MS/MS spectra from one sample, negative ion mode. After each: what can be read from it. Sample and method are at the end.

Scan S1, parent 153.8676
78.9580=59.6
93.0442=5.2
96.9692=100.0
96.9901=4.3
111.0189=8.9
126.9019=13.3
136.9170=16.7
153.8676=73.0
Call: Reads as inorganic or metal-containing ion. Elutes at 1.9 min. Collision energy 40.

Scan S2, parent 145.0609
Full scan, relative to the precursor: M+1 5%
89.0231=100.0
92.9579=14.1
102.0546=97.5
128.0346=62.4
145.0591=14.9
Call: Likely formula C5H10N2O3 ([M-H]-, ion C5H9N2O3-). Elutes at 1.9 min. Collision energy 40.
Peak formulas, by exact mass: m/z 145.0591 C5H9N2O3- (precursor); m/z 128.0346 C5H6NO3-; m/z 102.0546 C4H8NO2-; m/z 89.0231 C3H5O3-

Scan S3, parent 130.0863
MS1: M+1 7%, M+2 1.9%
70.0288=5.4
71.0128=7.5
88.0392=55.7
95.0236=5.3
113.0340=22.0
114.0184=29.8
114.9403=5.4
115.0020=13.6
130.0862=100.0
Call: Likely formula C6H13NO2 ([M-H]-, ion C6H12NO2-). Elutes at 1.9 min. Collision energy 40.

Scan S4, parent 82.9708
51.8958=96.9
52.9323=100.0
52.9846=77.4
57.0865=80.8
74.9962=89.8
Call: Reads as inorganic or metal-containing ion. Elutes at 2.0 min. Collision energy 40.

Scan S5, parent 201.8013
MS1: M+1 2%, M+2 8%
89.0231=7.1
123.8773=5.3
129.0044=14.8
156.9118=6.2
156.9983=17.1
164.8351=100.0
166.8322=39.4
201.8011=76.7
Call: Reads as inorganic or metal-containing ion. This scan alone may not settle the call. Elutes at 2.0 min. Collision energy 40.

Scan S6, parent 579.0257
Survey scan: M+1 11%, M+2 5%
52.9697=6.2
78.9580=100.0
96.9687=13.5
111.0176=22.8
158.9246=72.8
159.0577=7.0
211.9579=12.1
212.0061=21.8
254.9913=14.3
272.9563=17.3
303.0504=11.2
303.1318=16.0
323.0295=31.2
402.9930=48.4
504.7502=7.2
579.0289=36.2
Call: [M-H]- of C15H22N2O18P2; probably Uridine 5'-diphosphoglucuronic acid, O=C(O)C1OC(OP(=O)(O)OP(=O)(O)OCC2OC(n3ccc(=O)[nH]c3=O)C(O)C2O)C(O)C(O)C1O or a near isomer. Class: Pyrimidine nucleotides. Elutes at 2.1 min. Collision energy 40.
Chance of each structure for C15H22N2O18P2 [M-H]-: Uridine 5'-diphosphoglucuronic acid, O=C(O)C1OC(OP(=O)(O)OP(=O)(O)OCC2OC(n3ccc(=O)[nH]c3=O)C(O)C2O)C(O)C(O)C1O (0.88); other (0.12)
Peak formulas, by exact mass: m/z 579.0289 C15H21N2O18P2- (precursor); m/z 402.9930 C9H13N2O12P2-; m/z 323.0295 C14H12O7P-; m/z 212.0061 C7H4N2O6-•; m/z 211.9579 C3H3NO8P-; m/z 96.9687 H2O4P-; m/z 78.9580 O3P-

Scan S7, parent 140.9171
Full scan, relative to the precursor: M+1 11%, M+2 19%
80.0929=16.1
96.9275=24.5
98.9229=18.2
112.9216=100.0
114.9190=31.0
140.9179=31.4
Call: Reads as inorganic or metal-containing ion. Elutes at 2.1 min. Collision energy 40.

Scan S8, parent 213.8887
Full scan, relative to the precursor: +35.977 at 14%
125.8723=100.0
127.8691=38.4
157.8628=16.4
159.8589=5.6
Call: Reads as inorganic or metal-containing ion. Elutes at 2.1 min. Collision energy 40.

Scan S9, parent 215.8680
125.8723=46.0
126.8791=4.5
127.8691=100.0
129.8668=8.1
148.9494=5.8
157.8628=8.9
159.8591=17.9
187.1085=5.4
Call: Reads as inorganic or metal-containing ion. The spectrum may be mixed. Elutes at 2.2 min. Collision energy 40.

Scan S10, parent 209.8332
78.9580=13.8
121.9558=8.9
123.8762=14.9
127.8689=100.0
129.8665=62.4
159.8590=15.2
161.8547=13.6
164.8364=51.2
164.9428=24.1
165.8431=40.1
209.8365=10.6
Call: Reads as inorganic or metal-containing ion. Elutes at 2.2 min. Collision energy 40.

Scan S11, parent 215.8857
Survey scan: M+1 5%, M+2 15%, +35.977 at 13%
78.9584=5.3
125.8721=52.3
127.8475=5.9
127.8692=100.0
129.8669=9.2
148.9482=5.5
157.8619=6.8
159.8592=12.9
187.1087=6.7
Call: Reads as inorganic or metal-containing ion. Elutes at 2.2 min. Collision energy 40.

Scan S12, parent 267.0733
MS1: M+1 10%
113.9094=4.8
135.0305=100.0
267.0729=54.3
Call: Likely formula C10H12N4O5 ([M-H]-, ion C10H11N4O5-). This scan alone may not settle the call. Elutes at 2.2 min. Collision energy 40.
Chance of each structure for C10H12N4O5 [M-H]-: Inosine, O=c1nc[nH]c2c1ncn2C1OC(CO)C(O)C1O (0.31); Allopurinol riboside, OCC1OC(n2ncc3c(O)ncnc32)C(O)C1O (0.10); O=c1c2[nH]cnc2ncn1C1OC(CO)C(O)C1O (0.04); other (0.55)
Peak formulas, by exact mass: m/z 267.0729 C10H11N4O5- (precursor); m/z 135.0305 C5H3N4O-

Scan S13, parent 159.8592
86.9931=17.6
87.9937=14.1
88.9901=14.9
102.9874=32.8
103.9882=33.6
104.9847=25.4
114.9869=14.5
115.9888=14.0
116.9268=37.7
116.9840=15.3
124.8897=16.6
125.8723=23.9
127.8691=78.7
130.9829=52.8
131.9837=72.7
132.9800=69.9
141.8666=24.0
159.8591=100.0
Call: Reads as inorganic or metal-containing ion. Elutes at 2.2 min. Collision energy 40.

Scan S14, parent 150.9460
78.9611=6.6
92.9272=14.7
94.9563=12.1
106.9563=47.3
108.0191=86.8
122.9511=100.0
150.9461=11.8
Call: Reads as inorganic or metal-containing ion. The spectrum may be mixed. Elutes at 2.2 min. Collision energy 40.

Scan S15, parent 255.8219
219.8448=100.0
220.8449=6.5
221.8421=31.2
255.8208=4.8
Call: Reads as inorganic or metal-containing ion. Elutes at 2.3 min. Collision energy 40.

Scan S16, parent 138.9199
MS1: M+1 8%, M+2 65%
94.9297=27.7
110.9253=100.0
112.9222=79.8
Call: Reads as inorganic or metal-containing ion. Elutes at 2.3 min. Collision energy 40.

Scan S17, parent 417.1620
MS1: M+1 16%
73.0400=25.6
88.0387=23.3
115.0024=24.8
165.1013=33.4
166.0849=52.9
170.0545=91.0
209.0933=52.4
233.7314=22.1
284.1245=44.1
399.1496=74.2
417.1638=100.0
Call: Losses from the precursor: H2O to 399.1496. No confident formula. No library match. Elutes at 2.4 min. Collision energy 40.

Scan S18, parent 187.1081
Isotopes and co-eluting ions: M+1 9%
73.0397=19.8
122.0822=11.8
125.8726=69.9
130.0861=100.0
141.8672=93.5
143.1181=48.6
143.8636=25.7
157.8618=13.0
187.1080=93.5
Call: Likely formula C8H16N2O3 ([M-H]-, ion C8H15N2O3-). Elutes at 2.7 min. Collision energy 40.

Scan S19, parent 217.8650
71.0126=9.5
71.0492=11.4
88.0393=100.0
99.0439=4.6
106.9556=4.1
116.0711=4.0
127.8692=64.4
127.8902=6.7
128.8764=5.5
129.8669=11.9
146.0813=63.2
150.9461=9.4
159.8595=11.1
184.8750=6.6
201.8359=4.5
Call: Reads as inorganic or metal-containing ion. This scan alone may not settle the call. The spectrum may be mixed. Elutes at 2.7 min. Collision energy 40.

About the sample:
Species: Homo sapiens
MS platform: Thermo Q Exactive HF-X Orbitrap
Method: negative ion mode
Genotype: non-targeting control shRNA
Material: gastric cancer cells
Strain: SNU-668 Erastin-resistant
Sample: sample source: NC2; chromatography: Reversed phase; ACQUITY UPLC HSS T3 (100 x 2.1 mm, 1.8 µm)
Data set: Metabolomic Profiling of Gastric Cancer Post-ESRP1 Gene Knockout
